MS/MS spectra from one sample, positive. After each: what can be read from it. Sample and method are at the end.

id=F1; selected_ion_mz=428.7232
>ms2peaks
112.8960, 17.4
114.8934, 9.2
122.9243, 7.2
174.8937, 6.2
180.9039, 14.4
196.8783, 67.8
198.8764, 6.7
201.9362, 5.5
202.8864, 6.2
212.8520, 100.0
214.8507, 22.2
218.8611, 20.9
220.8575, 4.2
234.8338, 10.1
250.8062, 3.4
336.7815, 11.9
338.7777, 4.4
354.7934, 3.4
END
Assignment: Reads as inorganic or metal-containing ion. Eluted at 15 s.

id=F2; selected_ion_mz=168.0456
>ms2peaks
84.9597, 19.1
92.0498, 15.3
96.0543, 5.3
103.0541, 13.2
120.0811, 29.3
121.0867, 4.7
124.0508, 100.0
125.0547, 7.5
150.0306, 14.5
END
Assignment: By mass alone: 103.0541 C8H7+, 92.0498 C6H6N+. Formula: undetermined. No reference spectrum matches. Eluted at 38 s.

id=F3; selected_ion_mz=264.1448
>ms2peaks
70.0657, 15.7 (C4H8N+)
83.0601, 13.0
84.0816, 15.7 (C5H10N+)
91.0544, 10.0 (C7H7+)
93.0457, 16.7
100.0760, 11.2 (C5H10NO+)
101.0603, 19.5 (C5H9O2+)
110.0716, 100.0
112.0781, 14.0
119.0488, 10.1 (C8H7O+)
136.0760, 37.9 (C8H10NO+)
142.0869, 34.2 (C7H12NO2+)
154.0859, 8.1 (C8H12NO2+)
192.1025, 9.7 (C11H14NO2+ (H8O4 lost))
210.1129, 24.6 (C11H16NO3+ (3 H2O lost))
228.1232, 20.5 (C11H18NO4+ (2 H2O lost))
232.1400, 7.4
246.1341, 58.7 (C11H20NO5+ (H2O lost))
END
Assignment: Tentative composition C11H22NO6+. Eluted at 24 s.

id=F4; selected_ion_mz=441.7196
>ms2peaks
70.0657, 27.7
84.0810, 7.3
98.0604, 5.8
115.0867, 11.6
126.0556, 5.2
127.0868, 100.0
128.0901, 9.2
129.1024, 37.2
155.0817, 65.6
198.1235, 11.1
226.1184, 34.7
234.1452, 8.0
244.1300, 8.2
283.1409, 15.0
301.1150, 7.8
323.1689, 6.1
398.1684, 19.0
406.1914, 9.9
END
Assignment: By mass alone: 155.0817 C7H11N2O2+, 127.0868 C6H11N2O+, 126.0556 C6H8NO2+, 115.0867 C5H11N2O+, 98.0604 C5H8NO+, 84.0810 C5H10N+, 70.0657 C4H8N+. Commonly read as 70.0657 (proline immonium), though other structures fit. Formula: undetermined. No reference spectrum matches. Eluted at 27 s.

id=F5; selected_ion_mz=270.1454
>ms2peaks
70.0661, 56.9 (C4H8N+)
83.0598, 4.7 (C4H7N2+)
84.0821, 9.0
91.0558, 4.3
93.0462, 4.5
110.0717, 31.2 (C5H8N3+)
111.0746, 6.3
116.0697, 5.5
127.0872, 75.1 (C6H11N2O+)
128.0886, 3.0
131.0015, 4.3
136.0746, 15.5
136.9321, 3.8
137.0459, 100.0
138.0471, 13.5
154.9400, 3.2
155.0813, 9.2 (C7H11N2O2+)
213.1239, 19.4 (C10H17N2O3+ (C2H3NO lost))
END
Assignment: The ion is C12H20N3O4+. This scan alone may not settle the call. Eluted at 32 s.

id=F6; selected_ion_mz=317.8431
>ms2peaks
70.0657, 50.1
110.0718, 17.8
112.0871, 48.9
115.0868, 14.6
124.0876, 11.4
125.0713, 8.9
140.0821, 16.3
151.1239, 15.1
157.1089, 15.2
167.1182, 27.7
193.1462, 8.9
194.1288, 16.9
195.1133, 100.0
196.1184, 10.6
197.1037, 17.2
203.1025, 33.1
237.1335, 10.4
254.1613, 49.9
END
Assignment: By mass alone: 115.0868 C5H11N2O+, 112.0871 C5H10N3+, 70.0657 C4H8N+. Commonly read as 70.0657 (proline immonium), though other structures fit. Formula: undetermined. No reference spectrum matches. Eluted at 31 s.

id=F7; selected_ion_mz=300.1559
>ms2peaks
70.0658, 40.9 (C4H8N+)
83.0609, 9.4 (C4H7N2+)
93.0450, 8.7 (C5H5N2+)
110.0714, 100.0 (C5H8N3+)
111.0739, 6.0
116.0710, 23.6 (C5H10NO2+)
123.0539, 4.3
136.0762, 14.3 (C8H10NO+)
139.0878, 4.8 (C7H11N2O+)
152.0824, 5.6 (C7H10N3O+)
157.0972, 78.6 (C7H13N2O2+)
158.1003, 6.1
179.0921, 6.2 (C7H15O5+)
185.0925, 12.7 (C8H13N2O3+)
202.1092, 6.6
213.1237, 52.2 (C10H17N2O3+ (C3H5NO2 lost))
214.1256, 4.8
225.0995, 4.7
END
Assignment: Likely Ser-Pro-Pro, NC(CO)C(=O)N1CCCC1C(=O)N1CCCC1C(=O)O or a close isomer (C13H21N3O5, [M+H]+). Eluted at 27 s.
Possible structures for C13H21N3O5 [M+H]+ (probability): Ser-Pro-Pro, NC(CO)C(=O)N1CCCC1C(=O)N1CCCC1C(=O)O 0.73; none of these 0.27

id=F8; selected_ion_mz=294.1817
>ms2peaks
70.0670, 12.3
83.0612, 9.1 (C4H7N2+)
84.0813, 64.0 (C5H10N+)
107.0508, 11.5
110.0717, 100.0 (C5H8N3+)
119.0498, 14.6 (C8H7O+)
120.0810, 19.4 (C8H10N+)
122.0705, 16.3
123.0449, 16.2 (C7H7O2+)
136.0764, 49.2 (C8H10NO+)
147.0444, 11.3 (C9H7O2+)
165.0561, 21.7
175.1187, 10.5
185.1035, 13.2
188.0708, 9.0
198.0534, 9.2
216.0668, 17.5
255.1424, 9.6
END
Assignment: [M+H]+ of C15H23N3O3; a weak lead is Lysylphenylalanine, NCCCCC(N)C(=O)NC(Cc1ccccc1)C(=O)O or something close to it. Eluted at 36 s.
Possible structures for C15H23N3O3 [M+H]+ (probability): Lysylphenylalanine, NCCCCC(N)C(=O)NC(Cc1ccccc1)C(=O)O 0.52; phenylalanyllysine, NCCCCC(NC(=O)C(N)Cc1ccccc1)C(=O)O 0.06; none of these 0.42

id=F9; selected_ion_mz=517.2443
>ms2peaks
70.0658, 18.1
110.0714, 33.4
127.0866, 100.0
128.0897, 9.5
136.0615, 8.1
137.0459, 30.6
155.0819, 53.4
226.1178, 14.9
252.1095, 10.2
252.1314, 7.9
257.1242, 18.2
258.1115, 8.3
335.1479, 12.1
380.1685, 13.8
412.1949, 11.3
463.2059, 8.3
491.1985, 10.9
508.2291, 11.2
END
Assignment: By mass alone: 155.0819 C7H11N2O2+, 110.0714 C5H8N3+, 70.0658 C4H8N+. Commonly read as 110.0714 (histidine immonium), 70.0658 (proline immonium), though other structures fit. Formula: undetermined. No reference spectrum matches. Eluted at 29 s.

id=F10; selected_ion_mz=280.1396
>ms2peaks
84.0811, 48.2 (C5H10N+)
100.0764, 16.1 (C5H10NO+)
101.0600, 19.8 (C5H9O2+)
110.0713, 100.0
112.0780, 29.3
120.0808, 53.1 (C8H10N+)
129.1010, 11.4
130.0856, 29.2 (C6H12NO2+)
141.0404, 12.0 (C3H9O6+)
142.0861, 33.4 (C7H12NO2+)
150.0780, 46.7
157.1086, 13.2
169.0358, 55.1
176.1180, 22.1
196.0969, 25.6 (C10H14NO3+ (CH8O4 lost))
226.1066, 11.3
244.1183, 33.8 (C11H18NO5+ (2 H2O lost))
262.1288, 97.9 (C11H20NO6+ (H2O lost))
END
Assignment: Ion C11H22NO7+, likely [M+H]+ of C11H21NO7; structure open. Eluted at 19 s.
Possible structures for C11H21NO7 [M+H]+ (probability): O=C(O)CCCCNCC(=O)C(O)C(O)C(O)CO 0.10; N-(1-deoxy-fructopyranos-1-yl)-valine betaine, CC(C)C(NCC1(O)OCC(O)C(O)C1O)C(=O)O 0.04; O=C(O)CCCCNCC1(O)OC(CO)C(O)C1O (in silico) 0.04; O=CC(NCCCCC(=O)O)C(O)C(O)C(O)CO 0.03; none of these 0.79

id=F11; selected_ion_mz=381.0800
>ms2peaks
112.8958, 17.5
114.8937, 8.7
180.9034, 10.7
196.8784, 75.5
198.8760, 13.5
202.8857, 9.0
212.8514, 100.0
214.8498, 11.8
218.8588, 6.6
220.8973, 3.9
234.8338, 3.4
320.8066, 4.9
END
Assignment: Reads as inorganic or metal-containing ion. Eluted at 14 s.

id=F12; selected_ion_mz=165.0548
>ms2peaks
77.0392, 24.9 (C6H5+ (C3H4O3 lost))
84.9583, 5.8
91.0552, 38.2 (C7H7+ (C2H2O3 lost))
94.0407, 13.2 (C6H6O+•)
95.0494, 69.5 (C6H7O+ (C3H2O2 lost))
96.0515, 5.7
103.0547, 9.9 (C8H7+ (CH2O3 lost))
105.0449, 13.4
107.0532, 4.0
110.0358, 25.6 (C6H6O2+•)
119.0491, 25.9 (C8H7O+ (CH2O2 lost))
120.0556, 10.7
120.0819, 3.8
123.0448, 38.2 (C7H7O2+ (C2H2O lost))
128.0453, 5.0
135.0293, 12.5
149.0458, 100.0
150.0505, 5.5
END
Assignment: Tentative composition C9H9O3+. Eluted at 25 s.

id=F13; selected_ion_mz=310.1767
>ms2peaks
70.0657, 23.5 (C4H8N+)
98.0613, 10.9
110.0717, 12.0 (C5H8N3+)
116.0714, 21.9 (C5H10NO2+)
126.0550, 6.6 (C6H8NO2+)
136.0759, 12.2 (C8H10NO+)
165.0543, 3.3
195.1120, 3.6
213.1240, 100.0 (C10H17N2O3+ (C5H7NO lost))
214.1250, 10.2
310.1775, 7.2 (C15H24N3O4+ precursor)
END
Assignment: Likely Pro-Pro-Pro, O=C(O)C1CCCN1C(=O)C1CCCN1C(=O)C1CCCN1 or a close isomer (C15H23N3O4, [M+H]+). Likely class: Polypeptides. Eluted at 37 s.
Possible structures for C15H23N3O4 [M+H]+ (probability): Pro-Pro-Pro, O=C(O)C1CCCN1C(=O)C1CCCN1C(=O)C1CCCN1 0.74; none of these 0.26

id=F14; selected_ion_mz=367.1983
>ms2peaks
70.0656, 24.5 (C4H8N+)
98.0604, 6.4 (C5H8NO+)
110.0711, 6.6 (C5H8N3+)
116.0708, 3.8
126.0554, 5.9 (C6H8NO2+)
127.0867, 100.0 (C6H11N2O+)
128.0894, 5.5
155.0815, 64.9 (C7H11N2O2+)
156.0848, 7.9
173.0926, 18.8 (C7H13N2O3+)
195.1118, 5.3
213.1239, 55.2 (C10H17N2O3+)
214.1272, 5.1
252.1362, 6.3
270.1442, 12.7 (C12H20N3O4+ (C5H7NO lost))
END
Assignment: [M+H]+ of C17H26N4O5; a weak lead is NCC(=O)N1CCCC1C(=O)N1CCCC1C(=O)N1CCCC1C(=O)O or something close to it. Likely class: Polypeptides. Eluted at 35 s.
Possible structures for C17H26N4O5 [M+H]+ (probability): NCC(=O)N1CCCC1C(=O)N1CCCC1C(=O)N1CCCC1C(=O)O 0.64; none of these 0.36

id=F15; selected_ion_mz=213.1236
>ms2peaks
70.0660, 100.0 (C4H8N+)
71.0698, 4.0
83.0618, 5.5
84.0814, 18.7 (C5H10N+)
91.0553, 4.8 (C7H7+)
93.0445, 7.5 (C5H5N2+)
98.0598, 5.7 (C5H8NO+)
103.0538, 6.2 (C8H7+)
110.0714, 47.4
116.0708, 33.5 (C5H10NO2+ (C5H7NO lost))
120.0805, 12.8 (C8H10N+ (C2H7NO3 lost))
121.0819, 3.1
136.0763, 9.9 (C8H10NO+ (C2H7NO2 lost))
176.0822, 3.1
194.0918, 3.2
213.1234, 12.6 (C10H17N2O3+ precursor)
END
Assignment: [M+H]+ of C10H16N2O3; a weak lead is Pro-Pro, O=C(O)C1CCCN1C(=O)C1CCCN1 or something close to it. Eluted at 21 s.
Possible structures for C10H16N2O3 [M+H]+ (probability): Pro-Pro, O=C(O)C1CCCN1C(=O)C1CCCN1 0.67; none of these 0.33

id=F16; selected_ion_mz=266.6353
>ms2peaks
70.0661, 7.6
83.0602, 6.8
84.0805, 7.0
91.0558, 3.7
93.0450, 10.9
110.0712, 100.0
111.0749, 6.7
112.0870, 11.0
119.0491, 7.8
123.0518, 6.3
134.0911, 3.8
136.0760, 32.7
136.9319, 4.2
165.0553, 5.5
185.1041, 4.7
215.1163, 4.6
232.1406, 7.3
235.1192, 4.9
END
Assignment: Formula: undetermined. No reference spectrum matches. Eluted at 26 s.

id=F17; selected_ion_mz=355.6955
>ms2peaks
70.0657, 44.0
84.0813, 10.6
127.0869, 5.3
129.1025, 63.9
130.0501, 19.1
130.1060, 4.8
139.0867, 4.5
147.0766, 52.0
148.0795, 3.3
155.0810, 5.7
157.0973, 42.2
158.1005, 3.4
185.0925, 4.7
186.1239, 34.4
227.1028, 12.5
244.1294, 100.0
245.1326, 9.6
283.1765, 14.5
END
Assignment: By mass alone: 147.0766 C5H11N2O3+, 130.0501 C5H8NO3+, 129.1025 C6H13N2O+, 127.0869 C6H11N2O+, 84.0813 C5H10N+, 70.0657 C4H8N+. Commonly read as 70.0657 (proline immonium), though other structures fit. Formula: undetermined. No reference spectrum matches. Eluted at 38 s.

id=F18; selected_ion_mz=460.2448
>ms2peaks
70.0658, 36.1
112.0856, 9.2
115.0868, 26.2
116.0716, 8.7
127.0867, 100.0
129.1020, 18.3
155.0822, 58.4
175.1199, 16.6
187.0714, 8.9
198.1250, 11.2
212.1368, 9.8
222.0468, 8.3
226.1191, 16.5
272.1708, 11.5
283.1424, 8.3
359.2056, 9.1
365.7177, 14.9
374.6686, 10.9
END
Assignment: By mass alone: 155.0822 C7H11N2O2+, 116.0716 C5H10NO2+, 115.0868 C5H11N2O+, 70.0658 C4H8N+. Commonly read as 70.0658 (proline immonium), though other structures fit. Candidate ion formulas, none certain: C24H34N3O6+ (76% of fragment height). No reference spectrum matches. Eluted at 41 s.

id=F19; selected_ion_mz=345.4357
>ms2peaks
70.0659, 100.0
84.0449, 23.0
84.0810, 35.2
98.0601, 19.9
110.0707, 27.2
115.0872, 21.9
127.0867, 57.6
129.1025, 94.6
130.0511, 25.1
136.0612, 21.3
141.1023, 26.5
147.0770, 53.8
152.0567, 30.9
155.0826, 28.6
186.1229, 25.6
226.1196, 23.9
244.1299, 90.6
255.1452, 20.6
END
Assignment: By mass alone: 129.1025 C6H13N2O+, 115.0872 C5H11N2O+, 84.0810 C5H10N+, 84.0449 C4H6NO+, 70.0659 C4H8N+. Commonly read as 84.0810 (lysine or pipecolate immonium), 84.0449 (glutamate or glutamine fragment), 70.0659 (proline immonium), though other structures fit. Formula: undetermined. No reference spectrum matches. Eluted at 39 s.

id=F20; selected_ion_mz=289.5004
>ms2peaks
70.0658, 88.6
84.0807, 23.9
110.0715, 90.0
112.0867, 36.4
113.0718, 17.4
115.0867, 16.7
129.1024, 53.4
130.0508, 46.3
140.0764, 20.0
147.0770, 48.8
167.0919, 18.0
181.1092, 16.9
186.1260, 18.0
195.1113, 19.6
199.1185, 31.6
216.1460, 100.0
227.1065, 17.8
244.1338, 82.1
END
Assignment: By mass alone: 84.0807 C5H10N+, 70.0658 C4H8N+. Commonly read as 84.0807 (lysine or pipecolate immonium), 70.0658 (proline immonium), though other structures fit. Formula: undetermined. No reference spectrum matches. Eluted at 37 s.

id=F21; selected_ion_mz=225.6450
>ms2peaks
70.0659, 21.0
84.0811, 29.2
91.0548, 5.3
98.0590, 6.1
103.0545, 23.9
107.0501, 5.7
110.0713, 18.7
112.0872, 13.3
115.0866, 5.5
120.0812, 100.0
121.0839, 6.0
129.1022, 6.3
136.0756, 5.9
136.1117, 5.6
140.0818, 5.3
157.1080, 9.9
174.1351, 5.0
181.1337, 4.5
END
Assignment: Formula: undetermined. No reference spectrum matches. Eluted at 29 s.

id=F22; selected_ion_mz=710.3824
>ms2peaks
129.1022, 5.7 (C6H13N2O+)
152.0569, 18.7 (C5H6N5O+)
157.0978, 35.9 (C7H13N2O2+)
185.0919, 35.5 (C8H13N2O3+)
186.1251, 7.6
244.1288, 18.6 (C10H18N3O4+)
264.1352, 8.6 (C13H18N3O3+)
282.1441, 7.4
283.1772, 37.6 (C13H23N4O3+)
284.1788, 4.9
339.1680, 9.2
380.2285, 38.6
381.2322, 7.6
467.2615, 38.3
468.2641, 11.4
526.3005, 11.2
623.3538, 9.2 (C28H47N8O8+ (C3H5NO2 lost))
710.3821, 100.0 (C31H52N9O10+ precursor)
END
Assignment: Ion C31H52N9O10+, likely [M+H]+ of C31H51N9O10; structure open. Eluted at 39 s.
Possible structures for C31H51N9O10 [M+H]+ (probability): NCCCCC(NC(=O)CNC(=O)C1CCCN1C(=O)C1CCCN1C(=O)C(N)CO)C(=O)N1CCCC1C(=O)NC(CCC(N)=O)C(=O)O (in silico) 0.19; none of these 0.81

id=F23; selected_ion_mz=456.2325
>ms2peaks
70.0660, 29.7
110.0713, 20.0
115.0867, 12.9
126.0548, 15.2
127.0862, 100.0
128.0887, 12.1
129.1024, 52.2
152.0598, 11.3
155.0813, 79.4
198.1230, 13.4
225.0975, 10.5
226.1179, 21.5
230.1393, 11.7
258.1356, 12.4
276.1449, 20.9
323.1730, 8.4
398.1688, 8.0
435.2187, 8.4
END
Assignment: By mass alone: 129.1024 C6H13N2O+, 115.0867 C5H11N2O+, 110.0713 C5H8N3+, 70.0660 C4H8N+. Commonly read as 110.0713 (histidine immonium), 70.0660 (proline immonium), though other structures fit. Formula: undetermined. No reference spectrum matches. Eluted at 27 s.

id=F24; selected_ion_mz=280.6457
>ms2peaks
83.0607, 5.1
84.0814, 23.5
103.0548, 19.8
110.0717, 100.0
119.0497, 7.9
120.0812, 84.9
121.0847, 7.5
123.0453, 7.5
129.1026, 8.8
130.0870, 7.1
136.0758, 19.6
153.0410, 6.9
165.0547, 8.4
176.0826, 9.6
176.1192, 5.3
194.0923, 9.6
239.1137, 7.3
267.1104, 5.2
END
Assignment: Formula: undetermined. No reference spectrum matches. Eluted at 23 s.

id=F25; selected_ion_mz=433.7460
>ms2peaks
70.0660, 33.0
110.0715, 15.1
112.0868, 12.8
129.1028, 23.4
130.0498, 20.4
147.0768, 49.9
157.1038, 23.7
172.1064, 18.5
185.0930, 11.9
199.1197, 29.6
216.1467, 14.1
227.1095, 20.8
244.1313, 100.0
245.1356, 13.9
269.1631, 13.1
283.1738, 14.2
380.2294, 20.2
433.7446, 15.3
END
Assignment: By mass alone: 147.0768 C5H11N2O3+, 130.0498 C5H8NO3+, 129.1028 C6H13N2O+, 112.0868 C5H10N3+, 110.0715 C5H8N3+, 70.0660 C4H8N+. Commonly read as 110.0715 (histidine immonium), 70.0660 (proline immonium), though other structures fit. Formula: undetermined. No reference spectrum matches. Eluted at 37 s.

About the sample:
Organism or sample type: Homo sapiens
Acquired on: maXis
Preparation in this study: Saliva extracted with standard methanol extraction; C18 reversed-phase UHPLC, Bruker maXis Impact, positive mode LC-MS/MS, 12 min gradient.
Time: time point 9
Extract: methanol
Material: saliva
Treatment: after tooth brushing
Dataset: SEED - Saliva Metabolomics
Repository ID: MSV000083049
